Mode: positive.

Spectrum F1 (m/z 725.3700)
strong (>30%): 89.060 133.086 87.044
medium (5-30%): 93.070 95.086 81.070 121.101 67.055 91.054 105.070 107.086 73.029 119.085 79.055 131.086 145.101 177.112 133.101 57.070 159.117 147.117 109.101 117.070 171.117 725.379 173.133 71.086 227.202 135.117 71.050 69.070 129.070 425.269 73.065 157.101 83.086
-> By mass alone: 173.133 C13H17+, 171.117 C13H15+, 159.117 C12H15+, 157.101 C12H13+, 147.117 C11H15+, 145.101 C11H13+, 135.117 C10H15+, 131.086 C10H11+, 129.070 C10H9+, 121.101 C9H13+, 119.085 C9H11+, 117.070 C9H9+, 109.101 C8H13+, 107.086 C8H11+, 105.070 C8H9+, 95.086 C7H11+, 93.070 C7H9+, 91.054 C7H7+, 89.060 C4H9O2+, 87.044 C4H7O2+, 83.086 C6H11+, 81.070 C6H9+, 79.055 C6H7+, 73.029 C3H5O2+, 71.086 C5H11+, 71.050 C4H7O+, 69.070 C5H9+, 67.055 C5H7+, 57.070 C4H9+. Often a marker: 91.054 (benzyl or tropylium), 89.060 (polyethylene glycol unit); isomers are possible. Tentative formulas, best first: C32H57N2O16+ (100% of fragment height). It comes off at 6.9 min.

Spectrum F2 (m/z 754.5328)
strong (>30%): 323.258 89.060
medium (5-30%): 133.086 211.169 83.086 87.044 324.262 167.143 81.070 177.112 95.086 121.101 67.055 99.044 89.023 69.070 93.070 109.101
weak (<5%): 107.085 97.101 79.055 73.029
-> Ion formula probably C36H77NNaO13+. Another ion of the same compound would help confirm this. It comes off at 6.9 min.
Assigned peaks: 67.055 C5H7+ | 69.070 C5H9+ | 73.029 C3H5O2+ | 79.055 C6H7+ | 81.070 C6H9+ | 83.086 C6H11+ | 87.044 C4H7O2+ | 89.023 C3H5O3+ | 89.060 C4H9O2+ | 93.070 C7H9+ | 95.086 C7H11+ | 97.101 C7H13+ | 99.044 C5H7O2+ | 107.085 C8H11+ | 109.101 C8H13+ | 121.101 C9H13+ | 167.143 C11H19O+ | 211.169 C13H23O2+ | 323.258 C20H35O3+

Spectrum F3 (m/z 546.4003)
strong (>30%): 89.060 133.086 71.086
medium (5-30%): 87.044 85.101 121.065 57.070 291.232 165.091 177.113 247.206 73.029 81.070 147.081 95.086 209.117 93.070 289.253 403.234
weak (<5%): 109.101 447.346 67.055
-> [M+NH4]+ of C29H52O8; best candidate, uncertain: CCCCCCCCCc1ccc(OCCOCCOCCOCCOCCOCCOCCO)cc1. Likely class: Phenol ethers. It comes off at 6.9 min.
Assigned peaks: 57.070 C4H9+ | 67.055 C5H7+ | 71.086 C5H11+ | 73.029 C3H5O2+ | 81.070 C6H9+ | 85.101 C6H13+ | 87.044 C4H7O2+ | 93.070 C7H9+ | 95.086 C7H11+ | 109.101 C8H13+ | 121.065 C8H9O+ | 147.081 C10H11O+ | 165.091 C10H13O2+ | 209.117 C12H17O3+ | 247.206 C17H27O+ | 289.253 C20H33O+ | 291.232 C19H31O2+ | 403.234 C20H35O8+ | 447.346 C28H47O4+
Structure candidates for C29H52O8 [M+NH4]+, most likely first: CCCCCCCCCc1ccc(OCCOCCOCCOCCOCCOCCOCCO)cc1, p=0.53 | CCCCCCC(C)(C)c1ccc(OCCOCCOCCOCCOCCOCCOCCO)cc1, p=0.09 | CCC(C)CCC(CC)c1ccc(OCCOCCOCCOCCOCCOCCOCCO)cc1, p=0.04 | something else, p=0.34

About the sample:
Mass spectrometer: Q Exactive
Study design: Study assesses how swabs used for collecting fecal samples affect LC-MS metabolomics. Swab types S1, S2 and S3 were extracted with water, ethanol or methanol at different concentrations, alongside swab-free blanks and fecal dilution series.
Method: C18 RP-UHPLC Q Exactive positive
Run type: blank
Data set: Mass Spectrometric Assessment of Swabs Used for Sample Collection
